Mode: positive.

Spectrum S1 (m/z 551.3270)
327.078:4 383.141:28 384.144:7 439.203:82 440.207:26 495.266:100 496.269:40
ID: Ion C34H48O4P+, likely [M+H]+ of C34H47O4P; structure open. tR 20.9 min.
Structure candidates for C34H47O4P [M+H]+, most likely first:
  bis(2,4-ditert-butylphenyl) phenyl phosphate, CC(C)(C)c1ccc(OP(=O)(Oc2ccccc2)Oc2ccc(C(C)(C)C)cc2C(C)(C)C)c(C(C)(C)C)c1 28%
  CC(C)(C)c1ccc(OP(=O)(Oc2ccc(C(C)(C)C)cc2)Oc2ccc(C(C)(C)C)cc2C(C)(C)C)cc1 (in silico) 3%
  not listed 69%

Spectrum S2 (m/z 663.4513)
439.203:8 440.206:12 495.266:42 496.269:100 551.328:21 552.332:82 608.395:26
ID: [M+H]+ of C42H63O4P, probably Tris(2,4-di-tert-butylphenyl)phosphate, CC(C)(C)c1ccc(OP(=O)(Oc2ccc(C(C)(C)C)cc2C(C)(C)C)Oc2ccc(C(C)(C)C)cc2C(C)(C)C)c(C(C)(C)C)c1. tR 21.0 min.

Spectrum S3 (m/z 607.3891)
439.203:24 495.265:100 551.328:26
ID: Ion C38H56O4P+, likely [M+H]+ of C38H55O4P; structure open. Class: Organic phosphoric acids and derivatives. tR 21.0 min.
Structure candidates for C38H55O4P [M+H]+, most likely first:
  CC(C)(C)c1ccc(OP(=O)(Oc2ccc(C(C)(C)C)cc2C(C)(C)C)Oc2ccc(C(C)(C)C)cc2C(C)(C)C)cc1 (in silico) 16%
  (2-tert-butylphenyl) bis(2,4-ditert-butylphenyl) phosphate, CC(C)(C)c1ccc(OP(=O)(Oc2ccccc2C(C)(C)C)Oc2ccc(C(C)(C)C)cc2C(C)(C)C)c(C(C)(C)C)c1 4%
  not listed 80%

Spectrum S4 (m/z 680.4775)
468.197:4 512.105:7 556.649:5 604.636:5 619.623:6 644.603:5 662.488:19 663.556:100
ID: Ion formula probably C42H67NO4P+. This ion alone may not settle the call. Some main peaks are unassigned, so the spectrum may be mixed. tR 21.1 min.

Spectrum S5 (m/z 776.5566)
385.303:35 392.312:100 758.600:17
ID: Composition C45H79NO7P+; not identified further. This scan alone may not settle the call. tR 21.3 min.

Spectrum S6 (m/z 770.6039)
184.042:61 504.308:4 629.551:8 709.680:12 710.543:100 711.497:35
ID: Ion formula probably C44H85NO7P+. This scan alone may not settle the call. tR 21.3 min.

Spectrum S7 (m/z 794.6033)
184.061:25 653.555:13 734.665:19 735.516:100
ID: Ion formula probably C46H85NO7P+. tR 21.4 min.

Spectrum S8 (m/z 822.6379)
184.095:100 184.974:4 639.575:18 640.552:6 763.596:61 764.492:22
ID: Ion formula probably C48H89NO7P+. This scan alone may not settle the call. tR 21.5 min.

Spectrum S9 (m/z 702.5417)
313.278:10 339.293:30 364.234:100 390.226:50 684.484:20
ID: Ion formula probably C39H77NO7P+. tR 21.6 min.

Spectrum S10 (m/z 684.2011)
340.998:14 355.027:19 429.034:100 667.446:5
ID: Reads as siloxane background ion. This scan alone may not settle the call. tR 21.6 min.

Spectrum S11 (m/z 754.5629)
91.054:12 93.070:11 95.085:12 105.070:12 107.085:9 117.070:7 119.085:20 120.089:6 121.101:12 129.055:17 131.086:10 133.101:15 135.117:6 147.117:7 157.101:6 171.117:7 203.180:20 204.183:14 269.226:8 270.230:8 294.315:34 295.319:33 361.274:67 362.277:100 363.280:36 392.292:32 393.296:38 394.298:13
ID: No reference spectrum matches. No formula scored well. Low-mass fragments fit 133.101 C10H13+, 129.055 C6H9O3+, 121.101 C9H13+, 119.085 C9H11+, 105.070 C8H9+, 95.085 C7H11+, 93.070 C7H9+, 91.054 C7H7+. tR 21.7 min.

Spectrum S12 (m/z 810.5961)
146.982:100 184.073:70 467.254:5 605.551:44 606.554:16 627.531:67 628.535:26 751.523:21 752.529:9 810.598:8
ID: Composition C44H86NNaO8P+; not identified further. This scan alone may not settle the call. tR 21.8 min.

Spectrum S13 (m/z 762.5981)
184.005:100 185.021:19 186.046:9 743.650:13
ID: Ion formula probably C42H85NO8P+. tR 21.8 min.

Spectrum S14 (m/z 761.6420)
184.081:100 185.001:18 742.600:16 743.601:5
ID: Ion formula probably C43H88N2O6P+. What was isolated is the M+2 isotope of that ion. tR 21.8 min.

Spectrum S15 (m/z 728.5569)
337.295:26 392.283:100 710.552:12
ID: Ion formula probably C41H79NO7P+. Class: Glycerophospholipids. tR 21.9 min.

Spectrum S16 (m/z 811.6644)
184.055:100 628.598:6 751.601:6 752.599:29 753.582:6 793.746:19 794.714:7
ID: Ion formula probably C47H92N2O6P+. This scan alone may not settle the call. Some main peaks are unassigned, so the spectrum may be mixed. tR 21.9 min.

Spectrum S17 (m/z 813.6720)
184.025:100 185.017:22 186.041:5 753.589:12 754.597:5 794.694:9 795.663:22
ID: Ion formula probably C47H92N2O6P+. What was isolated is the M+2 isotope of that ion. tR 22.0 min.

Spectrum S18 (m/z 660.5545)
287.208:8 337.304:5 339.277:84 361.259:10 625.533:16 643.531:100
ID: Ion formula probably C41H74NO5+. tR 22.1 min.

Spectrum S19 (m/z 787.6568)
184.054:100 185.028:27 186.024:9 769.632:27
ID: Ion formula probably C45H90N2O6P+. What was isolated is the M+2 isotope of that ion. tR 22.2 min.

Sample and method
Organism or sample type: Homo sapiens
Preparation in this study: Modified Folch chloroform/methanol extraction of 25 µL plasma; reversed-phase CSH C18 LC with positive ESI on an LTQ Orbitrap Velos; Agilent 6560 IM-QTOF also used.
Run details: material: plasma; method: LC-MS positive mode, Orbitrap Velos, CSH column; extract: modified Folch chloroform/methanol
Data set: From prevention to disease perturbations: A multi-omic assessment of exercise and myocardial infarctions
